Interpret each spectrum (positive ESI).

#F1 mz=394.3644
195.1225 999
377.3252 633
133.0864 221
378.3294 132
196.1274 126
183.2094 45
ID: Best ion formula, uncertain: C23H49NNaO2+. This ion alone may not settle the call. It comes off at 6.8 min.

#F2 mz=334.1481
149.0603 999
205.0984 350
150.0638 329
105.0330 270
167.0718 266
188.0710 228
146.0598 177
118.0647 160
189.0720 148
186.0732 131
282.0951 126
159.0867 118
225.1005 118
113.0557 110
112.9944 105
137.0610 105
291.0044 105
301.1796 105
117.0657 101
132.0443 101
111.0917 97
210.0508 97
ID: Best ion formula, uncertain: C14H24NO8+. This ion alone may not settle the call. (p = 0.73). It comes off at 2.2 min.
Fragment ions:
m/z 105.0330 C7H5O+
m/z 149.0603 C9H9O2+ (C5H15NO6 lost)
m/z 186.0732 C8H12NO4+ (C6H12O4 lost)
m/z 188.0710 C11H10NO2+ (C3H14O6 lost)
m/z 282.0951 C13H16NO6+ (CH8O2 lost)

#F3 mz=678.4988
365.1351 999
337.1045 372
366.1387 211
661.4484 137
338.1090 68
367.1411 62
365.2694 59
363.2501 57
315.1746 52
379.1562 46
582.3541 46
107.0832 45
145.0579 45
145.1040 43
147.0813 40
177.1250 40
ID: Best ion formula, uncertain: C36H73NO8P+. A better scan would help confirm this. (p = 0.77). It comes off at 6.4 min.
Fragment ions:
m/z 107.0832 C8H11+
m/z 147.0813 C10H11O+
m/z 177.1250 C12H17O+
m/z 363.2501 C22H35O4+

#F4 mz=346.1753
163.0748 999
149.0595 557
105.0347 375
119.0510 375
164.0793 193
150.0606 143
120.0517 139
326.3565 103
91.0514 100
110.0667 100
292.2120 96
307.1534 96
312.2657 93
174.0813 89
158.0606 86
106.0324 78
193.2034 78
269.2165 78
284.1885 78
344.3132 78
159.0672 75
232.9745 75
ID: Best ion formula, uncertain: C18H24N3O4+. This ion alone may not settle the call. (p = 0.68). It comes off at 5.7 min.
Fragment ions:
m/z 91.0514 C2H7N2O2+
m/z 105.0347 C7H5O+
m/z 149.0595 C9H9O2+ (C9H15N3O2 lost)
m/z 158.0606 C10H8NO+ (C8H16N2O3 lost)
m/z 163.0748 C10H11O2+ (C8H13N3O2 lost)

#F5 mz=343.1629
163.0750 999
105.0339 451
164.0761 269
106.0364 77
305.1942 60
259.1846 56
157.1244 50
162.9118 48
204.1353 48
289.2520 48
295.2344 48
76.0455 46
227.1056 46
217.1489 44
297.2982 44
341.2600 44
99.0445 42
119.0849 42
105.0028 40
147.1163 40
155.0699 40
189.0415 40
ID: Best ion formula, uncertain: C19H23N2O4+. A better scan would help confirm this. (p = 0.70). It comes off at 6.9 min.
Fragment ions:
m/z 99.0445 C5H7O2+
m/z 105.0339 C7H5O+
m/z 119.0849 C9H11+
m/z 147.1163 C11H15+ (C8H8N2O4 lost)
m/z 155.0699 C8H11O3+ (C11H12N2O lost)
m/z 163.0750 C10H11O2+ (C9H12N2O2 lost)
m/z 204.1353 C13H18NO+ (C6H5NO3 lost)
m/z 227.1056 C15H15O2+ (C4H8N2O2 lost)

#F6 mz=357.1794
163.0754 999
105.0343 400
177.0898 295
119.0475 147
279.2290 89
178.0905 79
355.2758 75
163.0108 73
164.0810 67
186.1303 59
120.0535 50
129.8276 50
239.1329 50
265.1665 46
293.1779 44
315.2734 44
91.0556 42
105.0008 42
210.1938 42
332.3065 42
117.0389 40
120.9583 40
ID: Best ion formula, uncertain: C20H25N2O4+. (p = 0.81). It comes off at 6.4 min.
Fragment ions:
m/z 91.0556 C7H7+
m/z 105.0343 C7H5O+
m/z 119.0475 C8H7O+
m/z 163.0754 C10H11O2+ (C10H14N2O2 lost)
m/z 177.0898 C11H13O2+ (C9H12N2O2 lost)
m/z 265.1665 C18H21N2+ (C2H4O4 lost)

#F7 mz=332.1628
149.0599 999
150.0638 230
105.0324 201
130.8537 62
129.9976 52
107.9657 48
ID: C16H27ClNO4+; most likely C16H23ClO4 as [M+NH4]+. No structure assigned. A better scan would help confirm this. (p = 0.82). It comes off at 9.4 min.
Chance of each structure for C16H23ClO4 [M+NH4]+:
O=C(OCCOCCOCCCCCCl)c1ccccc1 (in silico) 0.17
not listed 0.83
Fragment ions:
m/z 105.0324 C7H5O+
m/z 149.0599 C9H9O2+ (C7H18ClNO2 lost)

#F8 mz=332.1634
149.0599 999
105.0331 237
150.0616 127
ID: Best ion formula, uncertain: C16H27ClNO4+. A better scan would help confirm this. (p = 0.73). It comes off at 9.7 min.
Chance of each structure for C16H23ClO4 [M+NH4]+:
O=C(OCCOCCOCCCCCCl)c1ccccc1 (in silico) 0.14
not listed 0.86
Fragment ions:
m/z 105.0331 C7H5O+
m/z 149.0599 C9H9O2+ (C7H18ClNO2 lost)

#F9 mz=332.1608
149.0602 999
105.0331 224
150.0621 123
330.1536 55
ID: C16H27ClNO4+; most likely C16H23ClO4 as [M+NH4]+. No structure assigned. A better scan would help confirm this. (p = 0.75). It comes off at 9.3 min.
Chance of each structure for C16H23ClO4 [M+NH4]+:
O=C(OCCOCCOCCCCCCl)c1ccccc1 (in silico) 0.15
not listed 0.85
Fragment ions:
m/z 105.0331 C7H5O+
m/z 149.0602 C9H9O2+ (C7H18ClNO2 lost)

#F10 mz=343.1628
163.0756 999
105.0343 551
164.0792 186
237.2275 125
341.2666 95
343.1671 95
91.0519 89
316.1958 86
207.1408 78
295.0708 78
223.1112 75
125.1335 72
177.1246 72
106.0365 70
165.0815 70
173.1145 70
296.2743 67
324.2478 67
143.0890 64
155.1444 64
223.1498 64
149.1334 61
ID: Best ion formula, uncertain: C19H23N2O4+. A better scan would help confirm this. (p = 0.79). It comes off at 5.5 min.
Fragment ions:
m/z 91.0519 C7H7+
m/z 105.0343 C7H5O+
m/z 125.1335 C9H17+
m/z 149.1334 C11H17+ (C8H6N2O4 lost)
m/z 163.0756 C10H11O2+ (C9H12N2O2 lost)
m/z 173.1145 C9H17O3+ (C10H6N2O lost)
m/z 177.1246 C12H17O+ (C7H6N2O3 lost)
m/z 223.1112 C16H15O+ (C3H8N2O3 lost)
m/z 343.1671 precursor

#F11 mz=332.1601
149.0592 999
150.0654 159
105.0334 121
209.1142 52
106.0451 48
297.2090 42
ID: C16H27ClNO4+; most likely C16H23ClO4 as [M+NH4]+. No structure assigned. A better scan would help confirm this. (p = 0.71). It comes off at 9.4 min.
Chance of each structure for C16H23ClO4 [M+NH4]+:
O=C(OCCOCCOCCCCCCl)c1ccccc1 (in silico) 0.14
not listed 0.86
Fragment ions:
m/z 105.0334 C7H5O+
m/z 149.0592 C9H9O2+ (C7H18ClNO2 lost)
m/z 209.1142 C12H17O3+ (C4H10ClNO lost)

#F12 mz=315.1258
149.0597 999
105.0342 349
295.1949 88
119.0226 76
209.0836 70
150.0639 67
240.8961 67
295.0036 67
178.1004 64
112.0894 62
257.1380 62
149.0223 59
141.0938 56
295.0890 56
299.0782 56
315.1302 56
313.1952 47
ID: Likely Diethylene glycol dibenzoate, O=C(OCCOCCOC(=O)c1ccccc1)c1ccccc1 (C18H18O5, [M+H]+). (p = 0.85). It comes off at 1.5 min.
Chance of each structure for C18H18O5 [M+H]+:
Diethylene glycol dibenzoate, O=C(OCCOCCOC(=O)c1ccccc1)c1ccccc1 0.85
not listed 0.15
Fragment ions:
m/z 105.0342 C7H5O+ benzoyl
m/z 149.0223 C8H5O3+ (C10H14O2 lost)
m/z 149.0597 C9H9O2+ (*CCOC(=O)c1ccccc1)

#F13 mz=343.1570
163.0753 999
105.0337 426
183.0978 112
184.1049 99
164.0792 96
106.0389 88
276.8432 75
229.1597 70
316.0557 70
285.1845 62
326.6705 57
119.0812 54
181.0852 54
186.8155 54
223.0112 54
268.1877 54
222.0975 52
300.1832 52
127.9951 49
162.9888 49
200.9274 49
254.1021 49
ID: [M+H]+ of C20H22O5; best candidate, uncertain: Di(propylene glycol) dibenzoate, CC(COCC(C)OC(=O)c1ccccc1)OC(=O)c1ccccc1. Class: Benzene and substituted derivatives. (p = 0.55). It comes off at 1.4 min.
Chance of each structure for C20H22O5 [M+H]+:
Di(propylene glycol) dibenzoate, CC(COCC(C)OC(=O)c1ccccc1)OC(=O)c1ccccc1 0.55
2-(2-benzoyloxypropoxy)propyl benzoate, CC(COC(=O)c1ccccc1)OCC(C)OC(=O)c1ccccc1 0.20
3-(3-benzoyloxypropoxy)propyl benzoate, O=C(OCCCOCCCOC(=O)c1ccccc1)c1ccccc1 0.06
2-(1-benzoyloxypropan-2-yloxy)propyl benzoate, CC(COC(=O)c1ccccc1)OC(C)COC(=O)c1ccccc1 0.06
not listed 0.13
Fragment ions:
m/z 105.0337 C7H5O+
m/z 163.0753 C10H11O2+ (C10H12O3 lost)
m/z 181.0852 C10H13O3+ (C10H10O2 lost)
m/z 229.1597 C16H21O+ (C4H2O4 lost)

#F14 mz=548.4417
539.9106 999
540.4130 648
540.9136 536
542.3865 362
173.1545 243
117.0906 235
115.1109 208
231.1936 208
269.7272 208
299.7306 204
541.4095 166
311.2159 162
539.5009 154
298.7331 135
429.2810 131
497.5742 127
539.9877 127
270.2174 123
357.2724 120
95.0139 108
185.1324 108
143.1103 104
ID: Best ion formula, uncertain: C30H60NO7+. What was isolated is the M+2 isotope of that ion. It comes off at 8.5 min.

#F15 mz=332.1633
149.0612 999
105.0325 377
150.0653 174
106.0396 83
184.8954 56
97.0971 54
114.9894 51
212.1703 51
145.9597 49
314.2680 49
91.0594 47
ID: Best ion formula, uncertain: C16H27ClNO4+. A better scan would help confirm this. (p = 0.88). It comes off at 9.5 min.
Fragment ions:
m/z 105.0325 C7H5O+

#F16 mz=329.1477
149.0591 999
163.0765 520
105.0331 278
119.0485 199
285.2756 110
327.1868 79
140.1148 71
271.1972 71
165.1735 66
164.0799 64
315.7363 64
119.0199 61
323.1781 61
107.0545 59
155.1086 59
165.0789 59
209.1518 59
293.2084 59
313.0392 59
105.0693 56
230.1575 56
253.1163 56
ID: Best ion formula, uncertain: C18H21N2O4+. A better scan would help confirm this. (p = 0.76). It comes off at 5.7 min.
Fragment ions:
m/z 105.0331 C7H5O+
m/z 105.0693 C8H9+
m/z 119.0485 C8H7O+
m/z 149.0591 C9H9O2+ (C9H12N2O2 lost)
m/z 253.1163 C12H17N2O4+ (C6H4 lost)

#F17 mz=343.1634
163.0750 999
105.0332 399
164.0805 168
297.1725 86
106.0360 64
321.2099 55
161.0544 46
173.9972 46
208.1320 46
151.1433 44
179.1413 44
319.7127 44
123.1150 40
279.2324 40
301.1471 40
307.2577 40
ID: Best ion formula, uncertain: C19H23N2O4+. A better scan would help confirm this. (p = 0.78). It comes off at 6.9 min.
Fragment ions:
m/z 105.0332 C7H5O+
m/z 123.1150 C9H15+
m/z 161.0544 C5H9N2O4+ (C14H14 lost)
m/z 163.0750 C10H11O2+ (C9H12N2O2 lost)
m/z 179.1413 C12H19O+ (C7H4N2O3 lost)
m/z 208.1320 C12H18NO2+ (C7H5NO2 lost)

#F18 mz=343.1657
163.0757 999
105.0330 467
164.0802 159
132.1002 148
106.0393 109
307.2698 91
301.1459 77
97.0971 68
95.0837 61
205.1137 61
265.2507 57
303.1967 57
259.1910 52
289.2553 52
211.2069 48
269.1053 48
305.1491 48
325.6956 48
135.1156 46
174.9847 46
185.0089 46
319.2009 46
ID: Best ion formula, uncertain: C19H23N2O4+. (p = 0.84). It comes off at 7.0 min.
Fragment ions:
m/z 95.0837 C7H11+
m/z 105.0330 C7H5O+
m/z 132.1002 C6H14NO2+
m/z 135.1156 C10H15+
m/z 163.0757 C10H11O2+ (C9H12N2O2 lost)
m/z 305.1491 C16H21N2O4+ (C3H2 lost)

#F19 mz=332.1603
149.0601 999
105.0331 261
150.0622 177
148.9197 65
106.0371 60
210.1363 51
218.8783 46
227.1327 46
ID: C16H27ClNO4+; most likely C16H23ClO4 as [M+NH4]+. No structure assigned. A better scan would help confirm this. (p = 0.81). It comes off at 9.3 min.
Chance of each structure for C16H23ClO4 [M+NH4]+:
O=C(OCCOCCOCCCCCCl)c1ccccc1 (in silico) 0.17
not listed 0.83
Fragment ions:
m/z 105.0331 C7H5O+
m/z 149.0601 C9H9O2+ (C7H18ClNO2 lost)

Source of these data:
Source: Homo sapiens
Instrument: maXis
Preparation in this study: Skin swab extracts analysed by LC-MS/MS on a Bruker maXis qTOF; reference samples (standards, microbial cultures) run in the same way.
Material: skin swab
Data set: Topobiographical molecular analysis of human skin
